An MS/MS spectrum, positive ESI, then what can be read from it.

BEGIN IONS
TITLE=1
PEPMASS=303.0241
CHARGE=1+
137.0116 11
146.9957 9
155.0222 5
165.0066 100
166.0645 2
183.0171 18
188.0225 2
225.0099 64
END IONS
Tentative formulas, best first: C11H9F2N2O4S+ 0.11. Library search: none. RT = 0.3 min

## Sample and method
Species: Tunicata
MS platform: Q Exactive
Preparation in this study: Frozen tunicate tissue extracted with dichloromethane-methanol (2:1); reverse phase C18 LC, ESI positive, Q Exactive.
Study design: Didemnid tunicates were collected around Algoa Bay, extracted for untargeted LC-MS/MS. The data were used for feature-based molecular networking and GNPS ion identity networking to explore natural products across tunicate species and sites.
Method: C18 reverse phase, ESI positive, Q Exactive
Extract: dichloromethane-methanol (2:1)
Material: tunicate tissue
Strain: Didemnum sp - Black and cream patch
Dataset: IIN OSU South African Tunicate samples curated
